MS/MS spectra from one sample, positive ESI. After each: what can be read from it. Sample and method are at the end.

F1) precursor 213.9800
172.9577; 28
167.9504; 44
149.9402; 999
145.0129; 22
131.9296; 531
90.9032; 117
Reads as inorganic or metal-containing ion. Estimated probability 0.80. RT = 655 s

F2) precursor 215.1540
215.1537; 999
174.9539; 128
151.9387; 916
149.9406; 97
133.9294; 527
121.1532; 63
Reads as inorganic or metal-containing ion. Estimated probability 0.80. RT = 659 s

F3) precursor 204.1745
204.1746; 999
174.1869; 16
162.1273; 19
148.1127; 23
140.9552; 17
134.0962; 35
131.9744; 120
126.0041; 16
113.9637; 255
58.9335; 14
Best ion formula, uncertain: C14H22N+. The call may need more than this one scan. RT = 659 s

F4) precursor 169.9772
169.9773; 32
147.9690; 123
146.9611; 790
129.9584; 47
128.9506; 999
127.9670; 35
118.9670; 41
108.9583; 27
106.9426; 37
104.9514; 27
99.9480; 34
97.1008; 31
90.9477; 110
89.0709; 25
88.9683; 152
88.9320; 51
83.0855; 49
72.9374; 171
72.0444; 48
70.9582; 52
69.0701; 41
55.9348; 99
Reads as inorganic or metal-containing ion. Estimated probability 0.80. RT = 659 s

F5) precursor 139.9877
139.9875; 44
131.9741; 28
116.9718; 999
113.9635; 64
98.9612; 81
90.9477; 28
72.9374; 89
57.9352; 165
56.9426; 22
Reads as inorganic or metal-containing ion. Estimated probability 0.80. RT = 660 s

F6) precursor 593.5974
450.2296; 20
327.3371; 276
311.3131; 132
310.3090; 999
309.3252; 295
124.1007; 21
Tentatively CCCCCCCCCCCCCCCCCC(=O)NCCNC(=O)CCCCCCCCCCCCCCCCC or a related isomer (C38H76N2O2, [M+H]+). Estimated probability 0.52. RT = 660 s.
Peak assignments: 309.3252 C20H41N2+; 310.3090 C20H40NO+; 327.3371 C20H43N2O+
Ranked candidates for C38H76N2O2 [M+H]+: CCCCCCCCCCCCCCCCCC(=O)NCCNC(=O)CCCCCCCCCCCCCCCCC (44%); something else (56%)

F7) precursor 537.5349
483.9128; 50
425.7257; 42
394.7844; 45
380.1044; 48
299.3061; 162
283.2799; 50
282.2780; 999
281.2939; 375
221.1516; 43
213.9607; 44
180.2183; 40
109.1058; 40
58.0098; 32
Tentatively N-[2-(hexadecanoylamino)ethyl]hexadecanamide, CCCCCCCCCCCCCCCC(=O)NCCNC(=O)CCCCCCCCCCCCCCC or a related isomer (C34H68N2O2, [M+H]+). This scan alone may not settle the call. Estimated probability 0.68. RT = 662 s.
Peak assignments: 281.2939 C18H37N2+; 282.2780 C18H36NO+; 299.3061 C18H39N2O+
Ranked candidates for C34H68N2O2 [M+H]+: N-[2-(hexadecanoylamino)ethyl]hexadecanamide, CCCCCCCCCCCCCCCC(=O)NCCNC(=O)CCCCCCCCCCCCCCC (68%); 2-hexyl-N-[2-(2-hexyldecanoylamino)ethyl]decanamide, CCCCCCCCC(CCCCCC)C(=O)NCCNC(=O)C(CCCCCC)CCCCCCCC (4%); something else (28%)

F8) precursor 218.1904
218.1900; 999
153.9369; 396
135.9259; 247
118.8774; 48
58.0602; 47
Best ion formula, uncertain: C15H24N+. RT = 663 s

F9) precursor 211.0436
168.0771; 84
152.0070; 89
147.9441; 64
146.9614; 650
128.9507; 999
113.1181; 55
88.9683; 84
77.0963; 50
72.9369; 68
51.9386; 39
Reads as inorganic or metal-containing ion. Estimated probability 0.80. RT = 663 s

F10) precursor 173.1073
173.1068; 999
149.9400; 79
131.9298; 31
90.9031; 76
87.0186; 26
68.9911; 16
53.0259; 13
Reads as inorganic or metal-containing ion. Estimated probability 0.80. RT = 666 s

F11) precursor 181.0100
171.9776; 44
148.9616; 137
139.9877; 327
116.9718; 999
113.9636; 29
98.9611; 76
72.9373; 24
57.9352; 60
Reads as inorganic or metal-containing ion. Estimated probability 0.80. RT = 666 s

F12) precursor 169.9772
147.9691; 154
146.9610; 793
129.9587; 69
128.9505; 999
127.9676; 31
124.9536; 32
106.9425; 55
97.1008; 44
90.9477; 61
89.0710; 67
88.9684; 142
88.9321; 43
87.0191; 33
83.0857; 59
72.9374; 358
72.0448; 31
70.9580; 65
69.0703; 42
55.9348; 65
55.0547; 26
Reads as inorganic or metal-containing ion. Estimated probability 0.80. RT = 670 s

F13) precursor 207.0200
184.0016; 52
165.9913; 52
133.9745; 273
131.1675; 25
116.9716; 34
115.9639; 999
Reads as inorganic or metal-containing ion. This scan alone may not settle the call. Estimated probability 0.78. RT = 671 s

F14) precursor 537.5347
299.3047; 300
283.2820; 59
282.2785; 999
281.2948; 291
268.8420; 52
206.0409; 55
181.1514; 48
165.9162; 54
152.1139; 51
Tentatively N-[2-(hexadecanoylamino)ethyl]hexadecanamide, CCCCCCCCCCCCCCCC(=O)NCCNC(=O)CCCCCCCCCCCCCCC or a related isomer (C34H68N2O2, [M+H]+). Estimated probability 0.50. RT = 672 s.
Peak assignments: 281.2948 C18H37N2+; 282.2785 C18H36NO+; 299.3047 C18H39N2O+
Ranked candidates for C34H68N2O2 [M+H]+: N-[2-(hexadecanoylamino)ethyl]hexadecanamide, CCCCCCCCCCCCCCCC(=O)NCCNC(=O)CCCCCCCCCCCCCCC (39%); something else (61%)

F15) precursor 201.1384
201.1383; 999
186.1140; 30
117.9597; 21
Ion formula C13H17N2+; adduct and structure open. This scan alone may not settle the call. RT = 675 s

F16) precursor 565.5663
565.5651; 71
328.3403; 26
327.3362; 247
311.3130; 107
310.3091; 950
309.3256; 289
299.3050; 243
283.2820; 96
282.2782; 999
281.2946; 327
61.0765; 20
Tentatively N-[2-(hexadecanoylamino)ethyl]octadecanamide, CCCCCCCCCCCCCCCCCC(=O)NCCNC(=O)CCCCCCCCCCCCCCC or a related isomer (C36H72N2O2, [M+H]+). Estimated probability 0.52. RT = 675 s.
Peak assignments: 281.2946 C18H37N2+; 282.2782 C18H36NO+; 299.3050 C18H39N2O+; 309.3256 C20H41N2+; 310.3091 C20H40NO+; 327.3362 C20H43N2O+; 565.5651 C36H73N2O2+ (precursor)
Ranked candidates for C36H72N2O2 [M+H]+: N-[2-(hexadecanoylamino)ethyl]octadecanamide, CCCCCCCCCCCCCCCCCC(=O)NCCNC(=O)CCCCCCCCCCCCCCC (43%); something else (57%)

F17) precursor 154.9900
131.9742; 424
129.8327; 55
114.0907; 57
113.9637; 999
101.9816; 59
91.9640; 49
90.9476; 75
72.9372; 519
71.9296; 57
Reads as inorganic or metal-containing ion. Estimated probability 0.80. RT = 676 s

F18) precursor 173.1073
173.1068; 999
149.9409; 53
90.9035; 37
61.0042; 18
Best ion formula, uncertain: C11H13N2+. RT = 676 s

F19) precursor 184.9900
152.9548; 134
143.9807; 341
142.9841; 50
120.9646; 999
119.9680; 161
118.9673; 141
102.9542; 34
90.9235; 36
Reads as inorganic or metal-containing ion. Estimated probability 0.80. RT = 676 s

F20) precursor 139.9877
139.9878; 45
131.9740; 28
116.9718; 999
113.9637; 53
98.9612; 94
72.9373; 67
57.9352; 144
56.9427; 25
Reads as inorganic or metal-containing ion. Estimated probability 0.80. RT = 680 s

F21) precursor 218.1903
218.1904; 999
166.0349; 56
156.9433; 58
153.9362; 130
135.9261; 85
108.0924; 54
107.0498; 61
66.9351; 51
Best ion formula, uncertain: C15H24N+. RT = 684 s

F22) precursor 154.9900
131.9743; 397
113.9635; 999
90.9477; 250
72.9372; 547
Reads as inorganic or metal-containing ion. Estimated probability 0.80. RT = 686 s

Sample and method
Instrument: Q Exactive
Run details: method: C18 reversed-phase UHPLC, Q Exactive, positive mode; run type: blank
Dataset: SEED - Rat Cecum
Tags: SEED, CMI, rat, cecum
Accession: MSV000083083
